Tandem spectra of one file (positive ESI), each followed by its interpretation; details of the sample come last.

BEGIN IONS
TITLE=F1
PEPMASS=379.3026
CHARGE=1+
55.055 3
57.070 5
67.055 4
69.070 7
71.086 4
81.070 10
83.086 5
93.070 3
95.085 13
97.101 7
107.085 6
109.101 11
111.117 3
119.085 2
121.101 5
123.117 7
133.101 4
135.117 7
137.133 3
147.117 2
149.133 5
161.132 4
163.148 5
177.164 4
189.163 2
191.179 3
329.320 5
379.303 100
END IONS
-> Tentative formulas, best first: C24H43OS+, score 0.50. Under C24H43OS+: main product ions: 329.320 C24H41+, 191.179 C14H23+, 189.163 C14H21+, 177.164 C13H21+, 163.148 C12H19+, 161.132 C12H17+, 149.133 C11H17+, 147.117 C11H15+, 137.133 C10H17+, 135.117 C10H15+, 133.101 C10H13+, 123.117 C9H15+, 121.101 C9H13+, 119.085 C9H11+, 111.117 C8H15+, 109.101 C8H13+, 107.085 C8H11+, 97.101 C7H13+, 95.085 C7H11+, 93.070 C7H9+, 83.086 C6H11+, 81.070 C6H9+, 71.086 C5H11+, 69.070 C5H9+, 67.055 C5H7+, 57.070 C4H9+, 55.055 C4H7+. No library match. tR 520 s.

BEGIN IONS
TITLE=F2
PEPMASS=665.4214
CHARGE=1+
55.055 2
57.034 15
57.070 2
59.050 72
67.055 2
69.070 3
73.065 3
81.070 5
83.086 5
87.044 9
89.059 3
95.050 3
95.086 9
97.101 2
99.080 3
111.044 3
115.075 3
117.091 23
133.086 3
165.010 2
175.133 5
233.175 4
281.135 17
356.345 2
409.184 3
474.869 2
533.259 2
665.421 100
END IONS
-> Fragments with one fitting formula: 117.091 C6H13O2+, 95.086 C7H11+, 87.044 C4H7O2+, 83.086 C6H11+, 81.070 C6H9+, 59.050 C3H7O+, 57.034 C3H5O+. Tentative formulas, best first: C32H61N2O12+, score 0.15. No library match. tR 514 s.

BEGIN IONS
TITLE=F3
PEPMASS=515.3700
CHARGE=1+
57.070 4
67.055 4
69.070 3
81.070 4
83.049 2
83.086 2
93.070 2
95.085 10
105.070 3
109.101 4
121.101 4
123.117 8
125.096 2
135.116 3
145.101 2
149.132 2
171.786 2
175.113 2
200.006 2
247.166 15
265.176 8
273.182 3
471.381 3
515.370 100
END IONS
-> Precursor loses CO2 to 471.381. Fragments with one fitting formula: 149.132 C11H17+, 145.101 C11H13+, 135.116 C10H15+, 125.096 C8H13O+, 123.117 C9H15+, 121.101 C9H13+, 109.101 C8H13+, 105.070 C8H9+, 95.085 C7H11+, 93.070 C7H9+, 83.086 C6H11+, 83.049 C5H7O+, 81.070 C6H9+, 69.070 C5H9+, 67.055 C5H7+, 57.070 C4H9+. Formula: undetermined. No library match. tR 515 s.

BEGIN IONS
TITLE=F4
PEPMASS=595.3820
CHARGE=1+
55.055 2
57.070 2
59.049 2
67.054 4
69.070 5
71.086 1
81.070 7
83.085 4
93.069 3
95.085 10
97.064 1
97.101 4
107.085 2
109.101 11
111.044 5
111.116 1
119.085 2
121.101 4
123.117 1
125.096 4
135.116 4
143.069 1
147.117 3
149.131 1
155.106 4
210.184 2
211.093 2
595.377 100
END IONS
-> Fragments with one fitting formula: 147.117 C11H15+, 135.116 C10H15+, 123.117 C9H15+, 121.101 C9H13+, 119.085 C9H11+, 111.044 C6H7O2+, 109.101 C8H13+, 107.085 C8H11+, 97.101 C7H13+, 97.064 C6H9O+, 95.085 C7H11+, 93.069 C7H9+, 83.085 C6H11+, 81.070 C6H9+, 71.086 C5H11+, 69.070 C5H9+, 67.054 C5H7+, 59.049 C3H7O+, 57.070 C4H9+, 55.055 C4H7+. Tentative formulas, best first: C33H55O9+, score 0.21. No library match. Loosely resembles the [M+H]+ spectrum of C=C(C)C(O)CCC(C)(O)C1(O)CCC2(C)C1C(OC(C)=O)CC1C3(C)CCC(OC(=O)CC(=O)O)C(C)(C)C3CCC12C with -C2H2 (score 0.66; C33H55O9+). tR 516 s.

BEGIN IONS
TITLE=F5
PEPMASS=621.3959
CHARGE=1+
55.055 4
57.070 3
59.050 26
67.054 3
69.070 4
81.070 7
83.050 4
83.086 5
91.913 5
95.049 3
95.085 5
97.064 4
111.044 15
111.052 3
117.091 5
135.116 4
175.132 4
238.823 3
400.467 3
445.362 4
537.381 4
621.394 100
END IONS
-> Fragments with one fitting formula: 135.116 C10H15+, 117.091 C6H13O2+, 111.044 C6H7O2+, 95.085 C7H11+, 95.049 C6H7O+, 83.086 C6H11+, 83.050 C5H7O+, 81.070 C6H9+, 69.070 C5H9+, 67.054 C5H7+, 59.050 C3H7O+, 57.070 C4H9+, 55.055 C4H7+. Tentative formulas, best first: C30H57N2O11+, score 0.12. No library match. tR 514 s.

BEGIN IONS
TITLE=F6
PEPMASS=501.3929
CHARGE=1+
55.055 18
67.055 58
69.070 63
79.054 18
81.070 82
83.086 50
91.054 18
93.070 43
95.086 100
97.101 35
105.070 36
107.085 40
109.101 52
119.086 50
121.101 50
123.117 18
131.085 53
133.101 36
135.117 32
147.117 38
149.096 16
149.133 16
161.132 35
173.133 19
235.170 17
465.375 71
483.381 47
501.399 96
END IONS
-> Precursor loses H2O to 483.381. Fragments with one fitting formula: 173.133 C13H17+, 161.132 C12H17+, 149.133 C11H17+, 149.096 C10H13O+, 147.117 C11H15+, 135.117 C10H15+, 133.101 C10H13+, 131.085 C10H11+, 123.117 C9H15+, 121.101 C9H13+, 119.086 C9H11+, 109.101 C8H13+, 107.085 C8H11+, 105.070 C8H9+, 97.101 C7H13+, 95.086 C7H11+, 93.070 C7H9+, 91.054 C7H7+, 83.086 C6H11+, 81.070 C6H9+, 79.054 C6H7+, 69.070 C5H9+, 67.055 C5H7+, 55.055 C4H7+. Possible markers: 91.054 (benzyl or tropylium). Formula: undetermined. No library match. tR 516 s.

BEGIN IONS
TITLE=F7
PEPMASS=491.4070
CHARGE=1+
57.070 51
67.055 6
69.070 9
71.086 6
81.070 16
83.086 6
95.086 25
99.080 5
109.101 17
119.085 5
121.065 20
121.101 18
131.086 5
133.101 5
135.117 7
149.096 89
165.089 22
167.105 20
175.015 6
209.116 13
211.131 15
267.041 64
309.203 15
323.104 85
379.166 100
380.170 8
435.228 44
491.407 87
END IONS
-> Fragments with one fitting formula: 149.096 C10H13O+, 135.117 C10H15+, 133.101 C10H13+, 131.086 C10H11+, 121.101 C9H13+, 121.065 C8H9O+, 119.085 C9H11+, 109.101 C8H13+, 99.080 C6H11O+, 95.086 C7H11+, 83.086 C6H11+, 81.070 C6H9+, 71.086 C5H11+, 69.070 C5H9+, 67.055 C5H7+, 57.070 C4H9+. Formula: undetermined. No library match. tR 517 s.

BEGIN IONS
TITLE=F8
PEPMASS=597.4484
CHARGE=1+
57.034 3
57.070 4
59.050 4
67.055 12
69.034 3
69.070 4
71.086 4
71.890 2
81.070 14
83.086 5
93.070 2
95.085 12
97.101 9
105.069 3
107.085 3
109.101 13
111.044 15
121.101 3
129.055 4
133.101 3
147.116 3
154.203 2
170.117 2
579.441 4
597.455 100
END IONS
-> Fragments with one fitting formula: 147.116 C11H15+, 133.101 C10H13+, 129.055 C6H9O3+, 121.101 C9H13+, 111.044 C6H7O2+, 109.101 C8H13+, 107.085 C8H11+, 105.069 C8H9+, 97.101 C7H13+, 95.085 C7H11+, 93.070 C7H9+, 83.086 C6H11+, 81.070 C6H9+, 71.086 C5H11+, 69.070 C5H9+, 69.034 C4H5O+, 67.055 C5H7+, 59.050 C3H7O+, 57.070 C4H9+, 57.034 C3H5O+. Tentative formulas, best first: C33H61N2O7+, score 0.25. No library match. tR 513 s.

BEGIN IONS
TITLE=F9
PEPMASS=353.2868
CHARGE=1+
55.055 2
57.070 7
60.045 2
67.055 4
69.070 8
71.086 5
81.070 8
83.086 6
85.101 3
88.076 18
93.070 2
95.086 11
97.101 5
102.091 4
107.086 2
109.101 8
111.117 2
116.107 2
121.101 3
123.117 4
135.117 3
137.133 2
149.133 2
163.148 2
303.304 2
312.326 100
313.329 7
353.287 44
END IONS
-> Fragments with one fitting formula: 109.101 C8H13+, 97.101 C7H13+, 95.086 C7H11+, 88.076 C4H10NO+, 83.086 C6H11+, 81.070 C6H9+, 71.086 C5H11+, 69.070 C5H9+, 57.070 C4H9+. Formula: undetermined. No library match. tR 514 s.

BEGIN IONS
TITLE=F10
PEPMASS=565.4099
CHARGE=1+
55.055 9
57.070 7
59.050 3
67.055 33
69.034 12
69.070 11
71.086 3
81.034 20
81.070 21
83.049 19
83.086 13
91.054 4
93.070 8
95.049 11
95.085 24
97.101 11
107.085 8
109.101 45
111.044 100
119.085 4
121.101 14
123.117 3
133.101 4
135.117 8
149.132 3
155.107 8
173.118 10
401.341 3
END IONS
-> Tentative formulas, best first: C33H57O7+, score 0.86. Top candidate: [M+H]+ of C33H56O7. Under C33H57O7+: peaks explained: 173.118 C9H17O3+, 155.107 C9H15O2+, 135.117 C10H15+, 133.101 C10H13+, 121.101 C9H13+, 119.085 C9H11+, 111.044 C6H7O2+, 109.101 C8H13+, 107.085 C8H11+, 97.101 C7H13+, 95.085 C7H11+, 95.049 C6H7O+, 93.070 C7H9+, 83.086 C6H11+, 83.049 C5H7O+, 81.070 C6H9+, 81.034 C5H5O+, 69.070 C5H9+, 69.034 C4H5O+, 67.055 C5H7+, 57.070 C4H9+, 55.055 C4H7+. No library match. tR 519 s.

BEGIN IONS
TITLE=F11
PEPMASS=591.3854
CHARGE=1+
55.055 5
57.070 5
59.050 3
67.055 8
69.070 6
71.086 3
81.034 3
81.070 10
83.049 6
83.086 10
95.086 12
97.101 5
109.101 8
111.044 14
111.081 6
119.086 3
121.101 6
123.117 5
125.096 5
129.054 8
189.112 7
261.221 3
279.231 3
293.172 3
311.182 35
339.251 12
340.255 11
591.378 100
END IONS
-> Fragments with one fitting formula: 129.054 C6H9O3+, 125.096 C8H13O+, 123.117 C9H15+, 121.101 C9H13+, 119.086 C9H11+, 111.081 C7H11O+, 111.044 C6H7O2+, 109.101 C8H13+, 97.101 C7H13+, 95.086 C7H11+, 83.086 C6H11+, 83.049 C5H7O+, 81.070 C6H9+, 81.034 C5H5O+, 71.086 C5H11+, 69.070 C5H9+, 67.055 C5H7+, 59.050 C3H7O+, 57.070 C4H9+, 55.055 C4H7+. Tentative formulas, best first: C32H56NaO8+, score 0.10. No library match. tR 514 s.

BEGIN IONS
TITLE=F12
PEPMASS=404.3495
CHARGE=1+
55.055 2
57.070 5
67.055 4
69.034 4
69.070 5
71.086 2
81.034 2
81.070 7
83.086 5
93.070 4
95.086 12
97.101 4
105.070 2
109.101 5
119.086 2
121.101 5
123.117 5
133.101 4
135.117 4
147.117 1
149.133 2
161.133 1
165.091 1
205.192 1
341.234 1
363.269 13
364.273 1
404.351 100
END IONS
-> Composition C24H47NNaO2+; not identified further. This ion alone may not settle the call. tR 514 s.
Assigned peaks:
- 55.055 C4H7+
- 57.070 C4H9+
- 67.055 C5H7+
- 69.034 C4H5O+
- 69.070 C5H9+
- 71.086 C5H11+
- 81.034 C5H5O+
- 81.070 C6H9+
- 83.086 C6H11+
- 93.070 C7H9+
- 95.086 C7H11+
- 97.101 C7H13+
- 105.070 C8H9+
- 109.101 C8H13+
- 119.086 C9H11+
- 121.101 C9H13+
- 123.117 C9H15+
- 133.101 C10H13+
- 135.117 C10H15+
- 147.117 C11H15+
- 149.133 C11H17+
- 161.133 C12H17+
- 404.351 precursor

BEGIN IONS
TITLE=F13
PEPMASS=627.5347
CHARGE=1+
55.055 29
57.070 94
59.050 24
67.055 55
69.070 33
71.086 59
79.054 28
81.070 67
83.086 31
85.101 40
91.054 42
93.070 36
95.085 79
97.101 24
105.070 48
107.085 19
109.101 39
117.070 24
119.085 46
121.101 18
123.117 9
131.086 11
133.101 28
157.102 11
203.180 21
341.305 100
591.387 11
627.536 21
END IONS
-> Ion formula probably C41H71O4+. tR 519 s.
Assigned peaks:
- 55.055 C4H7+
- 57.070 C4H9+
- 59.050 C3H7O+
- 67.055 C5H7+
- 69.070 C5H9+
- 71.086 C5H11+
- 79.054 C6H7+
- 81.070 C6H9+
- 83.086 C6H11+
- 85.101 C6H13+
- 91.054 C7H7+
- 93.070 C7H9+
- 95.085 C7H11+
- 97.101 C7H13+
- 105.070 C8H9+
- 107.085 C8H11+
- 109.101 C8H13+
- 117.070 C9H9+
- 119.085 C9H11+
- 121.101 C9H13+
- 123.117 C9H15+
- 131.086 C10H11+
- 133.101 C10H13+
- 203.180 C15H23+
- 341.305 C21H41O3+
- 627.536 precursor

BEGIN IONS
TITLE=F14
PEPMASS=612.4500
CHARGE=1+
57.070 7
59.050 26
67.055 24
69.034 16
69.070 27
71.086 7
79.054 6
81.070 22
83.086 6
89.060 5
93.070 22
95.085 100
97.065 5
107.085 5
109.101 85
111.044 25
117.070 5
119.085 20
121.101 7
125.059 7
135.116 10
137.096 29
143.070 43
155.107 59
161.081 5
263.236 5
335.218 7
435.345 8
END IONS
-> Ion formula probably C34H62NO8+. tR 518 s.
Assigned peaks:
- 57.070 C4H9+
- 59.050 C3H7O+
- 67.055 C5H7+
- 69.034 C4H5O+
- 69.070 C5H9+
- 71.086 C5H11+
- 79.054 C6H7+
- 81.070 C6H9+
- 83.086 C6H11+
- 93.070 C7H9+
- 95.085 C7H11+
- 97.065 C6H9O+
- 107.085 C8H11+
- 109.101 C8H13+
- 111.044 C6H7O2+
- 117.070 C9H9+
- 119.085 C9H11+
- 121.101 C9H13+
- 125.059 C7H9O2+
- 135.116 C10H15+
- 137.096 C9H13O+
- 143.070 C7H11O3+
- 155.107 C9H15O2+
- 161.081 C7H13O4+
- 263.236 C18H31O+

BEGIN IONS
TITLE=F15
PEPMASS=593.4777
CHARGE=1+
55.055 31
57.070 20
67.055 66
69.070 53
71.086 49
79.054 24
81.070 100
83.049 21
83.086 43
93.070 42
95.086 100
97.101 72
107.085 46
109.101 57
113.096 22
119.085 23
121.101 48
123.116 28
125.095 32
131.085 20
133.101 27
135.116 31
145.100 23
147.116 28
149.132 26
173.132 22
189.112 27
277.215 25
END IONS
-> Ion formula probably C36H65O6+. This spectrum alone may not be enough to confirm it. tR 520 s.
Assigned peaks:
- 55.055 C4H7+
- 57.070 C4H9+
- 67.055 C5H7+
- 69.070 C5H9+
- 71.086 C5H11+
- 79.054 C6H7+
- 81.070 C6H9+
- 83.049 C5H7O+
- 83.086 C6H11+
- 93.070 C7H9+
- 95.086 C7H11+
- 97.101 C7H13+
- 107.085 C8H11+
- 109.101 C8H13+
- 113.096 C7H13O+
- 119.085 C9H11+
- 121.101 C9H13+
- 123.116 C9H15+
- 125.095 C8H13O+
- 131.085 C10H11+
- 133.101 C10H13+
- 135.116 C10H15+
- 145.100 C11H13+
- 149.132 C11H17+
- 173.132 C13H17+
- 189.112 C9H17O4+

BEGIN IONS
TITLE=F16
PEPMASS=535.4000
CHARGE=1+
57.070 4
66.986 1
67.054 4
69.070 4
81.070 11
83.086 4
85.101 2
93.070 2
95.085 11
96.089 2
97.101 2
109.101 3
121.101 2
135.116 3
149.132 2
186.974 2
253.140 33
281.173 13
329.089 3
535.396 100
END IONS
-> Fragments with one fitting formula: 135.116 C10H15+, 121.101 C9H13+, 109.101 C8H13+, 97.101 C7H13+, 95.085 C7H11+, 85.101 C6H13+, 83.086 C6H11+, 81.070 C6H9+, 69.070 C5H9+, 67.054 C5H7+, 57.070 C4H9+. Formula: undetermined. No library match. tR 517 s.

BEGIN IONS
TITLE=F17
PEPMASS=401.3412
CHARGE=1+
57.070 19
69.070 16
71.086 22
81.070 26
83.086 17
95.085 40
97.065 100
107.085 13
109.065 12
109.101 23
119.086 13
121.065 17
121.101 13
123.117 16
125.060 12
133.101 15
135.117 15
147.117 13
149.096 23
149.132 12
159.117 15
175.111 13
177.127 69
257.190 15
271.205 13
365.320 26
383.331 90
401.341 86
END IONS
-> Tentatively 7-alpha-hydroxy-4-cholesten-3-one, CC(C)CCCC(C)C1CCC2C3C(O)CC4=CC(=O)CCC4(C)C3CCC12C (C27H44O2, [M+H]+). tR 521 s.
Assigned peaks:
- 57.070 C4H9+
- 69.070 C5H9+
- 71.086 C5H11+
- 81.070 C6H9+
- 83.086 C6H11+
- 95.085 C7H11+
- 97.065 C6H9O+
- 107.085 C8H11+
- 109.065 C7H9O+
- 109.101 C8H13+
- 119.086 C9H11+
- 121.065 C8H9O+
- 121.101 C9H13+
- 123.117 C9H15+
- 125.060 C7H9O2+
- 133.101 C10H13+
- 135.117 C10H15+
- 147.117 C11H15+
- 149.096 C10H13O+
- 149.132 C11H17+
- 159.117 C12H15+
- 175.111 C12H15O+
- 177.127 C12H17O+
- 257.190 C18H25O+ (C9H20O lost)
- 271.205 C19H27O+ (C8H18O lost)
- 365.320 C27H41+ (2 H2O lost)
- 383.331 C27H43O+ (H2O lost)
- 401.341 precursor
Structure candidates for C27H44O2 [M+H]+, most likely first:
- 0.53 7-alpha-hydroxy-4-cholesten-3-one, CC(C)CCCC(C)C1CCC2C3C(O)CC4=CC(=O)CCC4(C)C3CCC12C
- 0.08 CC(C)CCCC(C)C1CC(O)C2C3CC=C4CC(=O)CCC4(C)C3CCC12C
- 0.06 CC(C)CCCC(C)C1CCC2C3CC(O)C4=CC(=O)CCC4(C)C3CCC12C
- 0.05 CC(C)CCCC(C)C1CCC2C3CCC4=CC(=O)CCC4(C)C3C(O)CC12C
- 0.04 CC(C)CCCC(C)C1CCC2C3CCC4=CC(=O)CC(O)C4(C)C3CCC12C
- 0.24 something else

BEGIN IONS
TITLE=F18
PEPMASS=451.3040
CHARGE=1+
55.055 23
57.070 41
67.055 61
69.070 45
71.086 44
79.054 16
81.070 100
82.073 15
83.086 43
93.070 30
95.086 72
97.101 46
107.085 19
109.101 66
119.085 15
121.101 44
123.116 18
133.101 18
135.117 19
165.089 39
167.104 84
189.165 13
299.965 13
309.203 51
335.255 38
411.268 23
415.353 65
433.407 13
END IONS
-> Fragments with one fitting formula: 135.117 C10H15+, 133.101 C10H13+, 123.116 C9H15+, 121.101 C9H13+, 119.085 C9H11+, 109.101 C8H13+, 107.085 C8H11+, 97.101 C7H13+, 95.086 C7H11+, 93.070 C7H9+, 83.086 C6H11+, 81.070 C6H9+, 79.054 C6H7+, 71.086 C5H11+, 69.070 C5H9+, 67.055 C5H7+, 57.070 C4H9+, 55.055 C4H7+. Formula: undetermined. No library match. tR 518 s.

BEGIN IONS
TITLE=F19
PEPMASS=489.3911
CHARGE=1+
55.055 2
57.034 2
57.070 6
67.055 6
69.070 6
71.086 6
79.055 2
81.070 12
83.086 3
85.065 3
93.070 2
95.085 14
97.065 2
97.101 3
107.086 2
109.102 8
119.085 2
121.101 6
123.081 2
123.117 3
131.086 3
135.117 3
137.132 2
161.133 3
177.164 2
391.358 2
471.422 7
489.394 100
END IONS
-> Ion formula probably C29H54NaO4+. tR 520 s.
Assigned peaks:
- 55.055 C4H7+
- 57.034 C3H5O+
- 57.070 C4H9+
- 67.055 C5H7+
- 69.070 C5H9+
- 71.086 C5H11+
- 79.055 C6H7+
- 81.070 C6H9+
- 83.086 C6H11+
- 85.065 C5H9O+
- 93.070 C7H9+
- 95.085 C7H11+
- 97.065 C6H9O+
- 97.101 C7H13+
- 107.086 C8H11+
- 109.102 C8H13+
- 119.085 C9H11+
- 121.101 C9H13+
- 123.081 C8H11O+
- 123.117 C9H15+
- 131.086 C10H11+
- 135.117 C10H15+
- 137.132 C10H17+
- 161.133 C12H17+
- 177.164 C13H21+
- 391.358 C26H47O2+ (C3H7NaO2 lost)
- 489.394 precursor

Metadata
Source: Mus musculus
Acquired on: Q Exactive
Sample metadata: material: serum; treatment: sleep deprivation; method: C18 reverse phase, positive mode, Q Exactive; extract: methanol-water (4:1); strain: C57BL/6N
Study: ONR Primary - plasma
